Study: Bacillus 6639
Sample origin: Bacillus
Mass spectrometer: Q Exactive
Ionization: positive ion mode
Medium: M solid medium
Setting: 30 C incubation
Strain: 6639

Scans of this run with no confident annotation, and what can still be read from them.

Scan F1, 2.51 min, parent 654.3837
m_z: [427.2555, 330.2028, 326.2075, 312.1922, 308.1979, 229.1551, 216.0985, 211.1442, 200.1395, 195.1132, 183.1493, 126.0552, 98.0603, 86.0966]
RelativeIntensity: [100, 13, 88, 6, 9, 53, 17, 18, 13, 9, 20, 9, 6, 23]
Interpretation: [M+H]+ of C30H51N7O9; a weak lead is CCC(C)C(NC(=O)C(N)CC(N)=O)C(=O)N1CCCC1C(=O)N1CCCC1C(=O)NC(CC(C)C)C(=O)NC(C(=O)O)C(C)O or something close to it. Estimated probability 0.52.
Candidates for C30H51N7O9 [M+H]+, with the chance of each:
17% CCC(C)C(NC(=O)C(N)CC(N)=O)C(=O)N1CCCC1C(=O)N1CCCC1C(=O)NC(CC(C)C)C(=O)NC(C(=O)O)C(C)O
6% CC(C)CC(NC(=O)C1CCCN1C(=O)C1CCCN1C(=O)C(CC(C)C)NC(=O)C(N)CC(N)=O)C(=O)NC(C(=O)O)C(C)O
77% not listed
Fragment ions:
m/z 86.0966 C5H12N+
m/z 98.0603 C5H8NO+
m/z 126.0552 C6H8NO2+
m/z 183.1493 C10H19N2O+
m/z 195.1132 C10H15N2O2+
m/z 200.1395 C9H18N3O2+
m/z 211.1442 C11H19N2O2+
m/z 229.1551 C11H21N2O3+
m/z 308.1979 C16H26N3O3+
m/z 326.2075 C16H28N3O4+
m/z 427.2555 C20H35N4O6+

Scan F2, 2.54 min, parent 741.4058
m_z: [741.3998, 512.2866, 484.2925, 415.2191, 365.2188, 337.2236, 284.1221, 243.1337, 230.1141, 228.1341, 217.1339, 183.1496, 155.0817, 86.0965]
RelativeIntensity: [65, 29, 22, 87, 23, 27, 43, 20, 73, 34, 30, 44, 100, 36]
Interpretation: Small ions: 155.0817 C7H11N2O2+, 86.0965 C5H12N+. Formula: undetermined. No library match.

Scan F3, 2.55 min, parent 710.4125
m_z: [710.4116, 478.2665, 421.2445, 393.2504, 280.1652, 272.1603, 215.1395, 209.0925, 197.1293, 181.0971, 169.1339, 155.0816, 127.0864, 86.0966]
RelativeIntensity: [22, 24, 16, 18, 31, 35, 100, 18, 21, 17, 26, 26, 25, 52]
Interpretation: [M+H]+ of C33H55N7O10; a weak lead is CC(C)CC(NC(=O)C(NC(=O)C1CCCN1C(=O)C(N)CCC(=O)O)C(C)C)C(=O)NCC(=O)N1CCCC1C(=O)NC(C(=O)O)C(C)C or something close to it. Estimated probability 0.60.
Candidates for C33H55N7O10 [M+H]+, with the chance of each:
60% CC(C)CC(NC(=O)C(NC(=O)C1CCCN1C(=O)C(N)CCC(=O)O)C(C)C)C(=O)NCC(=O)N1CCCC1C(=O)NC(C(=O)O)C(C)C
40% not listed
Fragment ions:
m/z 86.0966 C5H12N+
m/z 127.0864 C6H11N2O+
m/z 155.0816 C7H11N2O2+
m/z 169.1339 C9H17N2O+
m/z 181.0971 C9H13N2O2+
m/z 197.1293 C10H17N2O2+
m/z 209.0925 C10H13N2O3+
m/z 215.1395 C10H19N2O3+
m/z 272.1603 C12H22N3O4+
m/z 280.1652 C14H22N3O3+
m/z 710.4116 C33H56N7O10+ (precursor)

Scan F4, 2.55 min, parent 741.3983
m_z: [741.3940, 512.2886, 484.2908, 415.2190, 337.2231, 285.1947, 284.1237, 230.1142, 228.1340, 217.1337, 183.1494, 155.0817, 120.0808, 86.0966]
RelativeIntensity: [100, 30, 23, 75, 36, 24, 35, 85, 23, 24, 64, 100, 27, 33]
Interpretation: Small ions: 155.0817 C7H11N2O2+, 120.0808 C8H10N+, 86.0966 C5H12N+. Formula: undetermined. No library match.

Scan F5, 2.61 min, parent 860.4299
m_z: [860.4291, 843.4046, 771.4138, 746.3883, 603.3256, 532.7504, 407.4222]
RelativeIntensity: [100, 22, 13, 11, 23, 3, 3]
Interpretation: Ion C41H59N9NaO10+, likely [M+Na]+ of C41H59N9O10; structure open. This scan alone may not settle the call. Estimated probability 0.85.
Candidates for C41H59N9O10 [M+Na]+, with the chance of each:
18% CCC(C)C(NC(=O)C1CCCN1C(=O)CNC(=O)C1CCCN1C(=O)C(Cc1ccccc1)NC(=O)C1CCCN1)C(=O)N1CCCC1C(=O)NC(CC(N)=O)C(=O)O
7% CC(C)CC(NC(=O)C1CCCN1C(=O)CNC(=O)C1CCCN1C(=O)C(Cc1ccccc1)NC(=O)C1CCCN1)C(=O)N1CCCC1C(=O)NC(CC(N)=O)C(=O)O (in silico)
75% not listed
Fragment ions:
m/z 843.4046 C41H56N8NaO10+ (NH3 lost)
m/z 860.4291 C41H59N9NaO10+ (precursor)

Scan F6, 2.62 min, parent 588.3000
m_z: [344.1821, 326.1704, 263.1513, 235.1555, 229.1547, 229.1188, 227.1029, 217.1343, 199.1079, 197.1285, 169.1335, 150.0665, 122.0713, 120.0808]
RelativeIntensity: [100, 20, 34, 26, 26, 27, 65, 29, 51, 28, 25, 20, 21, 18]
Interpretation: Ion C29H42N5O8+, likely [M+H]+ of C29H41N5O8; structure open. Estimated probability 0.77.
Candidates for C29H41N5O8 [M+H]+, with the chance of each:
22% CC(C)C(NC(=O)C(CCC(=O)O)NC(=O)C1CCCN1C(=O)C(Cc1ccccc1)NC(=O)C1CCCN1)C(=O)O (in silico)
78% not listed
Fragment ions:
m/z 120.0808 C8H10N+
m/z 122.0713 C6H8N3+
m/z 150.0665 C7H8N3O+
m/z 169.1335 C9H17N2O+
m/z 197.1285 C10H17N2O2+
m/z 199.1079 C9H15N2O3+
m/z 217.1343 C13H17N2O+
m/z 227.1029 C10H15N2O4+
m/z 229.1188 C10H17N2O4+
m/z 229.1547 C11H21N2O3+
m/z 235.1555 C12H19N4O+
m/z 263.1513 C13H19N4O2+
m/z 326.1704 C15H24N3O5+
m/z 344.1821 C15H26N3O6+

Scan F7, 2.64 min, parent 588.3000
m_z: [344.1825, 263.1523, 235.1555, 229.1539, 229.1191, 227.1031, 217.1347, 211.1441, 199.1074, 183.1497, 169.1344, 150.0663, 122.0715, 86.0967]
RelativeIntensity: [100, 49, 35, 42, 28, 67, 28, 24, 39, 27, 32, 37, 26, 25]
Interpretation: Ion C29H42N5O8+, likely [M+H]+ of C29H41N5O8; structure open. Estimated probability 0.76.
Candidates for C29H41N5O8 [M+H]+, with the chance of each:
22% CC(C)C(NC(=O)C(CCC(=O)O)NC(=O)C1CCCN1C(=O)C(Cc1ccccc1)NC(=O)C1CCCN1)C(=O)O (in silico)
78% not listed
Fragment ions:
m/z 86.0967 C5H12N+
m/z 122.0715 C6H8N3+
m/z 150.0663 C7H8N3O+
m/z 169.1344 C9H17N2O+
m/z 183.1497 C10H19N2O+
m/z 199.1074 C9H15N2O3+
m/z 211.1441 C11H19N2O2+
m/z 217.1347 C13H17N2O+
m/z 227.1031 C10H15N2O4+
m/z 229.1191 C10H17N2O4+
m/z 235.1555 C12H19N4O+
m/z 263.1523 C15H21NO3+•
m/z 344.1825 C15H26N3O6+

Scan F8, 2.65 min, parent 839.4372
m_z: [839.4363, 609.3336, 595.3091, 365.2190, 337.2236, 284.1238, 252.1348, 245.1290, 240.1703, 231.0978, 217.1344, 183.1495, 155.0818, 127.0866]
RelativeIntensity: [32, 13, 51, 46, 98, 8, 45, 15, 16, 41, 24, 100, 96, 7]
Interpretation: Small ions: 155.0818 C7H11N2O2+, 127.0866 C6H11N2O+. Formula: undetermined. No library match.
